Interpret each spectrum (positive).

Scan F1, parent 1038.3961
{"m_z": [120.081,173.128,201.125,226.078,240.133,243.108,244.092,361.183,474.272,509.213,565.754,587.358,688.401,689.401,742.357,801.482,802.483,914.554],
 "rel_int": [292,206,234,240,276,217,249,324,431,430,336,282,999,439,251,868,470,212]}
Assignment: Small ions: 120.081 C8H10N+. Often a marker: 120.081 (phenylalanine immonium); isomers are possible. RT = 5.6 min

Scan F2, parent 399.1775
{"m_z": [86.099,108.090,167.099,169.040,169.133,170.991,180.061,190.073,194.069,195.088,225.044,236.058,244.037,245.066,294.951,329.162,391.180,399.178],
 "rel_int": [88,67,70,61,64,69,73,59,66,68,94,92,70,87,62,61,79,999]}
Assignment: Ion formula C21H28NaO6+; adduct and structure open. Another ion of the same compound would help confirm this. RT = 4.3 min

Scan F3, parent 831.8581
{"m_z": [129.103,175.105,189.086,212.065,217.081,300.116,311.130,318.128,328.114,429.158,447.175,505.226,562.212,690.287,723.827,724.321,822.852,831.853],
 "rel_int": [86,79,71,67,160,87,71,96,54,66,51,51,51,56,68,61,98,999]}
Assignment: Small ions: 129.103 C6H13N2O+. RT = 3.2 min

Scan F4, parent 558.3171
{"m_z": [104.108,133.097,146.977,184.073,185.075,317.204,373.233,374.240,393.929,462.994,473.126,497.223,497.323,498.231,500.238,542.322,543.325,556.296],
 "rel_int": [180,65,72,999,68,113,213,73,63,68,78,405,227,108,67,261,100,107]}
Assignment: Tentative composition C28H49NO8P+. RT = 5.5 min

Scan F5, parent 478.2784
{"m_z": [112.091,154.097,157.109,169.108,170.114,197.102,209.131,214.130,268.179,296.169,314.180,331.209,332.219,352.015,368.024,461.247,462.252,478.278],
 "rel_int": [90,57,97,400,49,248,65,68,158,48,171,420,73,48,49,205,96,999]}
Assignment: C22H36N7O5+; most likely C22H35N7O5 as [M+H]+. No structure assigned. Confidence 0.89. RT = 2.5 min.
Assigned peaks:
- 157.109 C6H13N4O+
- 169.108 C7H13N4O+
- 214.130 C8H16N5O2+
- 268.179 C14H24N2O3+•
- 296.169 C8H22N7O5+
- 331.209 C13H27N6O4+
- 332.219 C16H26N7O+
- 478.278 C22H36N7O5+ (precursor)
Structure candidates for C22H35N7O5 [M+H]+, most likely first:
- CC(C)C(NC(=O)CNC(=O)C(N)CCCNC(=N)N)C(=O)NC(Cc1ccccc1)C(=O)O (in silico): 0.17
- something else: 0.83

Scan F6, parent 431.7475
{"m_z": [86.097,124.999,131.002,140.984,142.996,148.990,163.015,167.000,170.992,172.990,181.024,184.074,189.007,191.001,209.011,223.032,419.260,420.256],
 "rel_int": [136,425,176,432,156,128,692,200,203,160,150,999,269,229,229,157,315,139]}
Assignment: Small ions: 86.097 C5H12N+. RT = 8.8 min

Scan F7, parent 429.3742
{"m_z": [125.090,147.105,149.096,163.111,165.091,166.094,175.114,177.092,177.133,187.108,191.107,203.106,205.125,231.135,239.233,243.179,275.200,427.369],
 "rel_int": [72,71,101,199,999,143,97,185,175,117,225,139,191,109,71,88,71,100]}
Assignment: Tentative composition C29H49O2+. A better scan would help confirm this. Confidence 0.87. RT = 10.3 min.
Assigned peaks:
- 149.096 C10H13O+
- 165.091 C10H13O2+
- 191.107 C12H15O2+
- 203.106 C13H15O2+
- 275.200 C18H27O2+
Structure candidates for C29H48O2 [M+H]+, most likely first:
- C=C(C)CCCC(C)CCCC(C)CCCC1(C)CCc2c(C)c(O)c(C)c(C)c2O1: 0.30
- C=C(C)C(CCC(C)CCCC(C)C)CCC1(C)CCc2c(C)c(O)c(C)c(C)c2O1: 0.03
- something else: 0.67

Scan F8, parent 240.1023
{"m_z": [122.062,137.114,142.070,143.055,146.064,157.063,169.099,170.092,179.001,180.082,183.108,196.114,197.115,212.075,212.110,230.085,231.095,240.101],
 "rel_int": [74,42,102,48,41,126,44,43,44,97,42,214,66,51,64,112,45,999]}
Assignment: Tentative composition C15H14NO2+. A better scan would help confirm this. RT = 0.5 min

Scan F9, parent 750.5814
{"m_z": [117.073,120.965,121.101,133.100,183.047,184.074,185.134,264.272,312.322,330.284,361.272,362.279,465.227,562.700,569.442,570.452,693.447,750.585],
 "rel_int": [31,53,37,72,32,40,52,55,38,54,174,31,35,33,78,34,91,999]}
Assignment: Tentative composition C42H81NNaO8+. Another ion of the same compound would help confirm this. RT = 10.2 min

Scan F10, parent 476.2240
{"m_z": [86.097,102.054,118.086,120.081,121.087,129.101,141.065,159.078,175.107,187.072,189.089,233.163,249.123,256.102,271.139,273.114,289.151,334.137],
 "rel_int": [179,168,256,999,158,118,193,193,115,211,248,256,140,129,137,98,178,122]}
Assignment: Small ions: 120.081 C8H10N+, 118.086 C5H12NO2+, 86.097 C5H12N+. Often a marker: 120.081 (phenylalanine immonium), 86.097 (leucine or isoleucine immonium); isomers are possible. RT = 3.3 min

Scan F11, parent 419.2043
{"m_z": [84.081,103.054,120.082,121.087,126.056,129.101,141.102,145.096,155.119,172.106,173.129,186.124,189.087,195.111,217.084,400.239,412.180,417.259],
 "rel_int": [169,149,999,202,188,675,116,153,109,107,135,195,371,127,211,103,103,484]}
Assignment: Small ions: 141.102 C7H13N2O+, 126.056 C6H8NO2+, 120.082 C8H10N+, 103.054 C8H7+, 84.081 C5H10N+. Often a marker: 120.082 (phenylalanine immonium), 84.081 (lysine or pipecolate immonium); isomers are possible. RT = 3.0 min

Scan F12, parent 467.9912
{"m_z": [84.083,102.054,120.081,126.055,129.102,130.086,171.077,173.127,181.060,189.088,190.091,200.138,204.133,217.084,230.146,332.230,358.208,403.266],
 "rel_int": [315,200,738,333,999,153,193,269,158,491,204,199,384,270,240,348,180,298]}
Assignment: Small ions: 171.077 C7H11N2O3+, 130.086 C6H12NO2+, 129.102 C6H13N2O+, 120.081 C8H10N+. Often a marker: 120.081 (phenylalanine immonium); isomers are possible. RT = 2.8 min

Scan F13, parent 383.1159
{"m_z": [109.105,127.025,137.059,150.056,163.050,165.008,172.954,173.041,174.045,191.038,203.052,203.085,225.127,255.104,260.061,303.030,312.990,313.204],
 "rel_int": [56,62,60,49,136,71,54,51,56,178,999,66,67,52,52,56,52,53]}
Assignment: Tentative composition C12H24NaO12+. Another ion of the same compound would help confirm this. Confidence 0.63. RT = 0.3 min.
Assigned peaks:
- 137.059 C8H9O2+
- 173.041 C5H10NaO5+
- 203.052 C6H12NaO6+

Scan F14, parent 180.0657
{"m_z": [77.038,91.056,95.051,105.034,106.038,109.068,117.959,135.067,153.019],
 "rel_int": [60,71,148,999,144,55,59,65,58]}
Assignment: Ion formula C9H10NO3+; adduct and structure open. A better scan would help confirm this. Confidence 0.97. RT = 1.3 min.
Assigned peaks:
- 77.038 C6H5+
- 105.034 C7H5O+ (loss of C2H5NO2)

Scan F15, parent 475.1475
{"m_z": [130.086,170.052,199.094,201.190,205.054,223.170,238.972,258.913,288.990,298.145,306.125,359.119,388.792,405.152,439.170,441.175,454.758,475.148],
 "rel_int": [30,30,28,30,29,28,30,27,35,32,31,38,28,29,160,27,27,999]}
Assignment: No confident match or formula. RT = 3.6 min

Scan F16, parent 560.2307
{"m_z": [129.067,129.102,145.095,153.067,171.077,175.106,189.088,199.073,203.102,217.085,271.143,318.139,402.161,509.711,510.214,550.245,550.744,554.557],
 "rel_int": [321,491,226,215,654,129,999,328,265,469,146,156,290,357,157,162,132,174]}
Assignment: Small ions: 171.077 C7H11N2O3+. RT = 3.2 min

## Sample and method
Organism: Mus musculus
MS platform: impact
Material: caecum tissue
Extract: methanol-water (1:1)
Method: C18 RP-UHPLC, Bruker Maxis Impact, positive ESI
Health: colorectal cancer
Title: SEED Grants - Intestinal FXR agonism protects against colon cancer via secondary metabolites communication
